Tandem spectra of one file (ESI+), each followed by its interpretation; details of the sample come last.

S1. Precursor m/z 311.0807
{156.0765|100.0 C6H10N3O2+ (piece *Nc1cc(OC)nc(OC)n1) / 108.0448|40.0 C6H6NO+ / 156.0112|26.2 C6H6NO2S+ (piece *S(=O)(=O)c1ccc(N)cc1) / 311.0807|19.4 C12H15N4O4S+ precursor / 245.1026|15.9 C12H13N4O2+ (loss of H2O2S) / 154.0619|13.9 C6H8N3O2+ (piece *Nc1cc(OC)nc(OC)n1) / 173.0584|12.8 C9H7N3O+• / 218.0228|9.5 C6H8N3O4S+ (piece *S(=O)(=O)Nc1cc(OC)nc(OC)n1) / 230.0786|7.8 / 92.0503|7.4 C6H6N+ (piece *c1ccc(N)cc1) / 155.0679|7.0 / 157.0797|7.0 / 141.0527|6.2}
Result: [M+H]+ of C12H14N4O4S, probably Sulfadimethoxine, COc1cc(NS(=O)(=O)c2ccc(N)cc2)nc(OC)n1. Likely class: Benzene and substituted derivatives. Confidence 0.79. It comes off at 229 s.
Structure candidates for C12H14N4O4S [M+H]+, most likely first: Sulfadimethoxine, COc1cc(NS(=O)(=O)c2ccc(N)cc2)nc(OC)n1 0.79; sulphamoprine, COc1cc(OC)nc(NS(=O)(=O)c2ccc(N)cc2)n1 0.09; Sulfadoxine, COc1ncnc(NS(=O)(=O)c2ccc(N)cc2)c1OC 0.05; something else 0.07

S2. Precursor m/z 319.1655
{148.0755|100.0 C9H10NO+ / 194.0826|67.2 / 176.0706|31.0 C10H10NO2+ / 134.0625|28.0 / 197.1151|26.6 / 106.0659|23.7 C7H8N+ / 166.0863|23.4 C9H12NO2+ / 229.1335|20.6 C14H17N2O+ (loss of C3H6O3) / 257.1275|18.9 C15H17N2O2+ (loss of C2H6O2) / 136.0764|16.1 C8H10NO+ / 145.0463|15.4 / 195.0849|15.0 / 221.0635|11.9 / 152.0638|11.7 / 202.1219|11.7 C13H16NO+ / 230.1424|11.5 / 196.9465|10.9 / 124.0687|10.3 / 277.1494|9.7 / 196.1152|9.5 / 135.0652|9.3 / 132.0817|8.3 C9H10N+ / 178.0841|7.7 / 201.1461|7.5 / 167.0987|7.3 / 240.0928|7.3 / 153.0076|7.2 / 177.0785|7.2 / 149.0822|7.1 / 152.0834|7.0 / 227.1249|7.0 / 133.0318|6.8 / 110.0735|6.8 / 150.0891|6.8 / 213.0996|6.7 / 311.1275|6.7}
Result: Ion formula probably C17H23N2O4+. Confidence 0.54. It comes off at 234 s.

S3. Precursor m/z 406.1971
{146.0956|100.0 C10H12N+ / 98.0964|21.2 C6H12N+ / 245.1625|20.0 / 307.1285|14.3 C15H19N2O5+ (loss of C5H9NO) / 147.0991|9.4 / 282.1218|7.9 / 99.0983|6.3 / 120.0782|6.1 / 166.0872|5.8 C9H12NO2+ / 273.1625|5.2 / 308.1346|4.4}
Result: Ion formula probably C20H28N3O6+. Confidence 0.62. It comes off at 189 s.

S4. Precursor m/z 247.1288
{184.0965|100.0 C9H14NO3+ (loss of CH5NO2) / 84.0443|56.7 C4H6NO+ / 156.1021|31.4 C8H14NO2+ (loss of C2H5NO3) / 200.1312|26.3 / 130.0487|21.4 / 94.0654|21.2 C6H8N+ / 182.1195|19.9 / 144.0645|19.5 C6H10NO3+ / 138.0912|16.0 C8H12NO+ / 136.0772|15.7 / 183.1200|13.8 / 230.1032|13.6 / 108.0800|13.2 C7H10N+ / 118.0862|12.2 C5H12NO2+ / 138.0520|11.9 / 126.0563|11.5 / 228.1252|10.7 / 137.0807|10.3 C5H13O4+ / 98.0607|9.3 C5H8NO+ / 137.1101|9.2 / 164.1063|8.0 / 146.0958|7.5 / 154.0838|7.5 / 120.0847|7.3 / 140.0704|7.3 C7H10NO2+ / 157.0795|7.3 / 102.0556|6.2 C4H8NO2+ / 122.0909|6.1 / 231.1056|5.7 / 153.1008|5.7 / 158.1143|5.7 / 96.0470|5.5 / 123.0113|5.4 / 116.0704|5.3 C5H10NO2+ / 131.0564|5.2 / 177.0420|4.9}
Result: Likely formula C10H18N2O5 ([M+H]+, ion C10H19N2O5+). Confidence 0.78. It comes off at 25 s.
Structure candidates for C10H18N2O5 [M+H]+, most likely first: gamma-glutamylvaline, CC(C)C(NC(=O)CCC(N)C(=O)O)C(=O)O 0.40; 2-amino-5-[[(1S)-1-carboxybutyl]amino]-5-oxopentanoic acid, CCCC(NC(=O)CCC(N)C(=O)O)C(=O)O 0.04; something else 0.56

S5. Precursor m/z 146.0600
{117.0577|100.0 C8H7N+• / 91.0553|97.9 / 118.0647|78.2 C8H8N+ (loss of CO) / 89.0378|10.0 C7H5+ (loss of C2H3NO) / 90.0446|6.9 / 92.0575|5.9}
Result: The ion is C9H8NO+. Likely class: Indoles and derivatives. This scan alone may not settle the call. Confidence 0.98. It comes off at 188 s.

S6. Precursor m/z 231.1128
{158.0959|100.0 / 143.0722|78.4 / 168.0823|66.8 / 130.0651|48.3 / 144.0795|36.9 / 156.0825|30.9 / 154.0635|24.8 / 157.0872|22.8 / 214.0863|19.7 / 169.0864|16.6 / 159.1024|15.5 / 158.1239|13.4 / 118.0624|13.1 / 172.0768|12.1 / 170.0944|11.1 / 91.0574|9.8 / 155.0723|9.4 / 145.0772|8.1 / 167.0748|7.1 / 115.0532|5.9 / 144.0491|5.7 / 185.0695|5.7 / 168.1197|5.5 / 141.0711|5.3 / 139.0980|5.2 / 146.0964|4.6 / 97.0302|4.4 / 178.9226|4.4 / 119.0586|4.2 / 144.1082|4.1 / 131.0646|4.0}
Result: The ion is C13H15N2O2+. This scan alone may not settle the call. It comes off at 133 s.

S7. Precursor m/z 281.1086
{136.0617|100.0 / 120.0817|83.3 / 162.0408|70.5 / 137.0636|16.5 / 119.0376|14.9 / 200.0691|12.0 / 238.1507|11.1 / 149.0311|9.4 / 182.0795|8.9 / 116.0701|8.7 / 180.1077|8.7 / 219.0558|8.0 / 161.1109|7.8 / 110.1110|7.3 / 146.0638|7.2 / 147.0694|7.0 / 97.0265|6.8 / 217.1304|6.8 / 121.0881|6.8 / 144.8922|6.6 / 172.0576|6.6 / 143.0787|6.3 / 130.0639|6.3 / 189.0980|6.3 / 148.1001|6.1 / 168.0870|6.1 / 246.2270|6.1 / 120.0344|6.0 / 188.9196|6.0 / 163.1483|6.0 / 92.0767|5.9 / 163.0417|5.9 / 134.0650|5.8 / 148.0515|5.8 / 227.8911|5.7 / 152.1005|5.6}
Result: Fragments with one fitting formula: 162.0408 C6H4N5O+, 136.0617 C5H6N5+, 116.0701 C5H10NO2+. Often a marker: 136.0617 (protonated adenine); isomers are possible. It comes off at 57 s.

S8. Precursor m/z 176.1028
{113.0707|100.0 C5H9N2O+ (loss of CH5NO2) / 84.0454|38.2 / 114.0556|18.3 C5H8NO2+ (loss of CH6N2O) / 116.0715|10.2 C5H10NO2+ (loss of CH4N2O) / 118.0683|7.2 / 132.0820|6.9 / 129.0704|6.7 / 117.0560|5.7 / 84.0842|5.4 / 85.0512|5.4 / 174.1076|5.4 / 131.0740|5.1 / 97.0369|5.0 / 98.0636|5.0 / 160.0749|4.9 / 163.0632|4.7 / 115.0821|4.4 / 91.0623|4.3 / 116.0886|4.3 / 83.0637|4.1}
Result: Likely formula C6H13N3O3 ([M+H]+, ion C6H14N3O3+). Likely class: Carboxylic acids and derivatives. Confidence 0.82. It comes off at 17 s.
Structure candidates for C6H13N3O3 [M+H]+, most likely first: Citrulline, NC(=O)NCCCC(N)C(=O)O 0.07; 2-amino-6-hydrazinyl-5-oxohexanoic acid, NNCC(=O)CCC(N)C(=O)O 0.04; something else 0.89

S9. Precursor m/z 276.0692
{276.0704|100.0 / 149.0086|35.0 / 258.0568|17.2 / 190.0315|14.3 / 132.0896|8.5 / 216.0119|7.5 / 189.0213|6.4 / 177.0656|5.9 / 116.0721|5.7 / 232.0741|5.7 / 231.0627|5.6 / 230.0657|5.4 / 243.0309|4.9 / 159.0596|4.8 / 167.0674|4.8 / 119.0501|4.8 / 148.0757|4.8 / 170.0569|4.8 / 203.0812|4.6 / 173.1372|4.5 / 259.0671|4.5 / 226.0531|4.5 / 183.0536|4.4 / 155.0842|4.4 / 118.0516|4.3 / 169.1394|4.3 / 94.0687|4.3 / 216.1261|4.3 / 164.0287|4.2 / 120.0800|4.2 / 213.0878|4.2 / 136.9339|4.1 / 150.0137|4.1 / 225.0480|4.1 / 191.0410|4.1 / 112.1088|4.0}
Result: Ion formula probably C14H14NO3S+. This scan alone may not settle the call. It comes off at 64 s.

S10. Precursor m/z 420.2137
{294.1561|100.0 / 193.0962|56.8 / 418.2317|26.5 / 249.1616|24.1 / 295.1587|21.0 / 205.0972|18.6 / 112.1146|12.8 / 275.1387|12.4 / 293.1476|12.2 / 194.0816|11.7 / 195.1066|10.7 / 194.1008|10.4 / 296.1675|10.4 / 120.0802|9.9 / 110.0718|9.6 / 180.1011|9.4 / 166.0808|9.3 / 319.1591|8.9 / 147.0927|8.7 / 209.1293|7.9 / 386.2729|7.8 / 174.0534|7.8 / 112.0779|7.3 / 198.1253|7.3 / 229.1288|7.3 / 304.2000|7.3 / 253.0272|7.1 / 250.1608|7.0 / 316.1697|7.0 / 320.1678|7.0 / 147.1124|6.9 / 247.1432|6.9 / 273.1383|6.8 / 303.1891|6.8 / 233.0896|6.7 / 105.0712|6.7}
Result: Fragments with one fitting formula: 147.1124 C6H15N2O2+, 120.0802 C8H10N+. It comes off at 215 s.

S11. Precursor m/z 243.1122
{243.1131|100.0 C14H15N2O2+ precursor / 143.0724|61.0 C10H9N+• / 130.0646|57.6 C9H8N+ / 146.0600|23.4 C9H8NO+ (loss of C5H7NO) / 197.1091|23.0 / 157.0742|12.8 / 150.0551|11.9 C8H8NO2+ (loss of C6H7N) / 199.1246|11.7 / 180.0791|9.5 / 182.0989|9.4 / 183.1022|7.4 / 107.0628|7.2 / 181.0933|7.2 / 118.0660|7.2 C8H8N+ / 144.0847|7.0 / 119.0791|6.9 / 155.0692|6.7 / 184.0914|6.6 / 182.1251|6.4 / 200.1254|6.3 / 152.0582|6.3 C7H8N2O2+• / 145.0733|6.1 / 168.0821|5.9 / 162.0959|5.6 / 109.0751|5.4 C6H9N2+ / 170.0951|5.2 / 198.1215|5.2 / 215.0835|5.2 / 169.0606|5.0}
Result: Likely formula C14H14N2O2 ([M+H]+, ion C14H15N2O2+). Confidence 0.80. It comes off at 108 s.

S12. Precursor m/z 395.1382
{395.1392|100.0 C17H23N4O5S+ precursor / 204.0441|77.0 / 108.0457|47.0 / 156.0123|43.8 C6H6NO2S+ / 124.0869|32.1 C6H10N3+ / 186.0335|24.8 / 279.0942|22.9 / 99.0443|19.1 C5H7O2+ / 117.0542|16.8 C5H9O3+ / 120.0856|12.0 / 329.1675|11.7 / 272.0622|11.3 C14H12N2O2S+• / 205.0467|10.9 / 166.0813|10.2 / 251.1021|9.8 C12H15N2O4+ / 246.0954|9.4 C14H16NOS+ / 182.0296|9.1 / 207.0864|9.0 / 140.0665|8.8 / 133.0829|8.6 / 175.0892|8.5 C7H15N2OS+ / 273.0746|8.2 / 132.0853|8.1 / 201.1230|8.0 C9H17N2O3+ / 301.1257|8.0 / 143.0797|7.9 / 233.0114|7.6 / 213.1098|7.6 / 180.0300|7.5 C8H6NO4+ / 253.1269|7.1 / 176.1447|7.0 / 309.8061|7.0 / 96.0430|6.9 / 122.9932|6.9 / 208.0918|6.9 / 300.1288|6.9}
Result: Likely formula C17H22N4O5S ([M+H]+, ion C17H23N4O5S+). This scan alone may not settle the call. Confidence 0.88. It comes off at 159 s.
Structure candidates for C17H22N4O5S [M+H]+, most likely first: Cc1cc(C)nc(NS(=O)(=O)c2ccc(NC3CC(O)C(CO)O3)cc2)n1 (in silico) 0.14; something else 0.86

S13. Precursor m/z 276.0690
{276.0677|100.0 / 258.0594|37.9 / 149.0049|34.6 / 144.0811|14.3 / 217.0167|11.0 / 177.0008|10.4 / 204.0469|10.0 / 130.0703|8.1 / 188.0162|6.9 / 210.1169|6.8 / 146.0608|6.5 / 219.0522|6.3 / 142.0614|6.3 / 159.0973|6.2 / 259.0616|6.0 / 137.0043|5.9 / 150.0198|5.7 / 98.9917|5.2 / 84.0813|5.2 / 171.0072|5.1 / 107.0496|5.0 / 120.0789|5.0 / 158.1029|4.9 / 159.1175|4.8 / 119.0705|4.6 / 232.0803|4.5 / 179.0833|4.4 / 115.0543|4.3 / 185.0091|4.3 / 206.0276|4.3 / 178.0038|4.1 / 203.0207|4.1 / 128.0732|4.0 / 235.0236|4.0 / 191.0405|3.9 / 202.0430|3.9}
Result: Ion formula probably C14H14NO3S+. This scan alone may not settle the call. It comes off at 62 s.

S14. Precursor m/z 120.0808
{103.0549|100.0 C8H7+ (loss of NH3) / 91.0558|35.1 / 120.0809|26.8 C8H10N+ precursor / 118.0651|26.4 / 104.0574|15.6 / 92.0599|11.3 / 102.0470|9.0 / 117.0562|6.4 / 77.0399|6.2}
Result: The ion is C8H10N+. This scan alone may not settle the call. Confidence 0.98. It comes off at 27 s.

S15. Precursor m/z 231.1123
{158.0957|100.0 C11H12N+ (loss of C2H3NO2) / 143.0733|71.7 C10H9N+• / 168.0824|55.6 / 130.0639|40.0 / 156.0807|24.6 C11H10N+ (loss of C2H5NO2) / 169.0899|19.5 / 170.0600|15.6 C11H8NO+ (loss of C2H7NO) / 154.0636|15.5 / 159.0995|12.7 / 157.0861|10.8 / 170.0997|10.8 / 172.0759|8.3 C11H10NO+ (loss of C2H5NO) / 116.9625|7.8 / 125.9641|7.6 / 142.0614|7.4 / 166.0536|7.3 / 160.0759|7.0 C10H10NO+ (loss of C3H5NO) / 167.0720|7.0 / 127.0554|6.8 / 133.1069|6.8 / 167.0948|6.8 / 117.0671|6.6 / 116.0615|6.6 / 117.9370|6.5 / 196.0745|6.4 / 184.0404|6.0 / 154.0887|5.7 / 132.0630|5.5 / 187.0332|5.5 / 84.0431|5.4 / 203.9401|5.3 / 144.0761|5.3}
Result: [M+H]+ of C13H14N2O2, probably Tetrahydroharman-3-carboxylic acid, CC1NC(C(=O)O)Cc2c1[nH]c1ccccc21. This scan alone may not settle the call. Confidence 0.80. It comes off at 98 s.
Structure candidates for C13H14N2O2 [M+H]+, most likely first: Tetrahydroharman-3-carboxylic acid, CC1NC(C(=O)O)Cc2c1[nH]c1ccccc21 0.80; something else 0.20

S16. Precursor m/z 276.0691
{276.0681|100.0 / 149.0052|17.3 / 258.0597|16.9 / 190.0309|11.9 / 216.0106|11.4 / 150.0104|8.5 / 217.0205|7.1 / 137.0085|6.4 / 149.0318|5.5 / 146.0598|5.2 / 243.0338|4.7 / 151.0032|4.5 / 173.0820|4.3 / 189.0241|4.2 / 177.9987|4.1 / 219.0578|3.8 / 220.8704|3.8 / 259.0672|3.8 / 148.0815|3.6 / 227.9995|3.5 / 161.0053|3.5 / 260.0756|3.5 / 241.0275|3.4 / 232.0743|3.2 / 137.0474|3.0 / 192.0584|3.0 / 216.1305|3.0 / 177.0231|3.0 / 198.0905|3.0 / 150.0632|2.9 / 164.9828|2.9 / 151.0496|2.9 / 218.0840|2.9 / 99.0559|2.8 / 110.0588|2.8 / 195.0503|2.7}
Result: The ion is C14H14NO3S+. This scan alone may not settle the call. It comes off at 67 s.

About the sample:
Organism: Mus musculus
Acquired on: impact
Sample: method: C18 RP-UHPLC, Bruker Maxis Impact, positive ESI; health: healthy; material: caecum tissue; extract: methanol-water (1:1)
Data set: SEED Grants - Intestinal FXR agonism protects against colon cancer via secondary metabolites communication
